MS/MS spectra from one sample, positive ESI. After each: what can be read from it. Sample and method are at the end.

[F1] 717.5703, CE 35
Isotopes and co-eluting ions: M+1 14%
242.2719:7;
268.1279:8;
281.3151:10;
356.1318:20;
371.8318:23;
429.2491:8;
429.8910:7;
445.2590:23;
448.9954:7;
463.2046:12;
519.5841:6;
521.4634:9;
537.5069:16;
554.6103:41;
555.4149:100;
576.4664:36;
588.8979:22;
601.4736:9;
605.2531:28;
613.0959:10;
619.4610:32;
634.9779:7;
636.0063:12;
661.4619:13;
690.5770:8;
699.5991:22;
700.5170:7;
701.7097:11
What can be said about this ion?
Mass differences fit C6H12O6 to 537.5069. Ion formula probably C40H78NO9+. The selected precursor is its M+1 isotope peak. Elutes at 48.9 min.

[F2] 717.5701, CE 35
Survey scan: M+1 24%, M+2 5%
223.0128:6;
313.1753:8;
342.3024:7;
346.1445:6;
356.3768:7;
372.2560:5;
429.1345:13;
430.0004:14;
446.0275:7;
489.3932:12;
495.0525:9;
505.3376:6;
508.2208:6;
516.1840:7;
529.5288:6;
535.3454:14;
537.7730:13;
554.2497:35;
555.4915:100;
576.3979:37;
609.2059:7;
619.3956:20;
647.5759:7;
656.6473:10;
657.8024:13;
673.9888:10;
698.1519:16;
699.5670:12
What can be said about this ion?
Ion formula probably C40H78NO9+. The selected precursor is its M+1 isotope peak. Elutes at 48.9 min.

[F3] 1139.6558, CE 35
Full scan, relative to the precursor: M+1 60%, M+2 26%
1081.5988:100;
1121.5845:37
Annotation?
[M+K]+ of C60H92N8O11; probably Aureobasidin A, CCC(C)C1NC(=O)C2CCCN2C(=O)C(Cc2ccccc2)N(C)C(=O)C(Cc2ccccc2)NC(=O)C(C(C)C)N(C)C(=O)C(C(C)CC)OC(=O)C(C(C)(C)O)N(C)C(=O)C(CC(C)C)NC(=O)C(C(C)C)N(C)C1=O or a near isomer. This ion alone may not settle the call. (p = 0.76). Elutes at 49.1 min.

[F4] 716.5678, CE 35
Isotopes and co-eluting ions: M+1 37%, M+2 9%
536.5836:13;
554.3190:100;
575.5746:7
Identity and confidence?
Ion formula probably C40H78NO9+. This scan alone may not settle the call. Some main peaks are unassigned, so the spectrum may be mixed. Elutes at 48.9 min.

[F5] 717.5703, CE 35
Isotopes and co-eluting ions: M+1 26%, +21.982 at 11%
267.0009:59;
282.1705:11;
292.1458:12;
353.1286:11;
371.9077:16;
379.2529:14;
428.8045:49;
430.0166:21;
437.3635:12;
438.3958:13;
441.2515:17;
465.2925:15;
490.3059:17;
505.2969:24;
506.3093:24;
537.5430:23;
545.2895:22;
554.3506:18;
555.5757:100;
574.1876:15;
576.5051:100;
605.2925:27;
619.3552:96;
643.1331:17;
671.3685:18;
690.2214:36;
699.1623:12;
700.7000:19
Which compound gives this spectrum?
Ion formula probably C40H78NO9+. The selected precursor is its M+1 isotope peak. Elutes at 49.1 min.

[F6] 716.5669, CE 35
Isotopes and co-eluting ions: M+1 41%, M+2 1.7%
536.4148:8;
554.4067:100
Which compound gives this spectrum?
Ion formula probably C40H78NO9+. This scan alone may not settle the call. Some main peaks are unassigned, so the spectrum may be mixed. Elutes at 48.9 min.

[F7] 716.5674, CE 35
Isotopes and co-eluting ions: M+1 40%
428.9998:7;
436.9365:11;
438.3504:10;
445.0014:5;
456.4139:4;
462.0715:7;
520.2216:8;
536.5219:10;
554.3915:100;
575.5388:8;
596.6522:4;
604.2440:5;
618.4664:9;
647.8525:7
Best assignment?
Ion formula probably C40H78NO9+. This scan alone may not settle the call. Some main peaks are unassigned, so the spectrum may be mixed. Elutes at 49.0 min.

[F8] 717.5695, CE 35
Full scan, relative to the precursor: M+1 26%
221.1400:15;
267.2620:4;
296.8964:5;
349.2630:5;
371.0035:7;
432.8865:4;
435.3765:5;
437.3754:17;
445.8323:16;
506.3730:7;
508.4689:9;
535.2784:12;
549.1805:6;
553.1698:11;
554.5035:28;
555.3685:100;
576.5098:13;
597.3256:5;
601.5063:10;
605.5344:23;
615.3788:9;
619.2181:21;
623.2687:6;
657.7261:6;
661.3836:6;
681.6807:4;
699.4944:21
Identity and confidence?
Ion formula probably C40H78NO9+. The selected precursor is its M+1 isotope peak. Elutes at 48.9 min.

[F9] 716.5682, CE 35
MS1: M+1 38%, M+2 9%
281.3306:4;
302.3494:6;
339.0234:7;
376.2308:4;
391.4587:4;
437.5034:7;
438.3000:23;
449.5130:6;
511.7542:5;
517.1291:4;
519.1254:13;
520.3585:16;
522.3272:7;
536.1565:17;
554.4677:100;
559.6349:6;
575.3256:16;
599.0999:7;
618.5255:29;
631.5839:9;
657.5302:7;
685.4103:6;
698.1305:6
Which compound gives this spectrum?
Ion formula probably C40H78NO9+. This scan alone may not settle the call. (p = 0.71). Elutes at 48.9 min.

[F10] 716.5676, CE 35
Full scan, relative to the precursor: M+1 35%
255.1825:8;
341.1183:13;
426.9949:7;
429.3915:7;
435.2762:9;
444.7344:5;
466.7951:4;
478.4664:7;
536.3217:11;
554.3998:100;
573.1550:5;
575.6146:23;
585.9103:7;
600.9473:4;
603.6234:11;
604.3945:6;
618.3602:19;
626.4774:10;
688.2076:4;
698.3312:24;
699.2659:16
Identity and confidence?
Ion formula probably C40H78NO9+. This scan alone may not settle the call. Some main peaks are unassigned, so the spectrum may be mixed. Elutes at 49.1 min.

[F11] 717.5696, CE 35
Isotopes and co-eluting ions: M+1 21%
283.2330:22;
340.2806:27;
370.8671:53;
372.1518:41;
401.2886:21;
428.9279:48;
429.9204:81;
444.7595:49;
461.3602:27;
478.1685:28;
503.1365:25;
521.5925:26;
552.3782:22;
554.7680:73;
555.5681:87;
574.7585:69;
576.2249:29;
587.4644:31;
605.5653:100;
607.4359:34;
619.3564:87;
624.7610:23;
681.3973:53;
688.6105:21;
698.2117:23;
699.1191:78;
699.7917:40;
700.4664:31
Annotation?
Ion formula probably C40H78NO9+. The selected precursor is its M+1 isotope peak. Elutes at 49.0 min.

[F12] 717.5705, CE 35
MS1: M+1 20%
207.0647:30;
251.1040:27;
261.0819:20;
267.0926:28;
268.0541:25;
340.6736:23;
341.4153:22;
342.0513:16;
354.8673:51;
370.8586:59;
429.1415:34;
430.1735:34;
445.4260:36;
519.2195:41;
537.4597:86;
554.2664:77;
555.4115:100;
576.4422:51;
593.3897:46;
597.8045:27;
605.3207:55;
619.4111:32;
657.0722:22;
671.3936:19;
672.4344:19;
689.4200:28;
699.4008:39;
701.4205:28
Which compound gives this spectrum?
Ion formula probably C40H78NO9+. The selected precursor is its M+1 isotope peak. Elutes at 49.0 min.

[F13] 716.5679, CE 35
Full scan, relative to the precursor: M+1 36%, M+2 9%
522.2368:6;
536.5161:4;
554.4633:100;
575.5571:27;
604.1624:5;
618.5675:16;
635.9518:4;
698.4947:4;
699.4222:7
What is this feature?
Ion formula probably C40H78NO9+. This scan alone may not settle the call. Elutes at 49.0 min.

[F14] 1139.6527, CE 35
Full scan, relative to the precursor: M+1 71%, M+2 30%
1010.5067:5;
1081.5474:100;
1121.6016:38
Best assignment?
Ion formula probably C60H92KN8O11+. This ion alone may not settle the call. Some main peaks are unassigned, so the spectrum may be mixed. Elutes at 49.1 min.

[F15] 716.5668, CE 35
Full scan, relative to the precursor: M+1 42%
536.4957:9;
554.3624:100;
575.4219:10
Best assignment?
Ion formula probably C40H78NO9+. This scan alone may not settle the call. Some main peaks are unassigned, so the spectrum may be mixed. Elutes at 49.0 min.

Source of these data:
Species named by the depositors: Brassica oleracea var. capitata
Mass spectrometer: LTQ-FT (Thermo Fisher Scientific)
Run details: organism: Brassica oleracea var. capitata; cultivar: YR Tenkuu; tissue: leaf
Title: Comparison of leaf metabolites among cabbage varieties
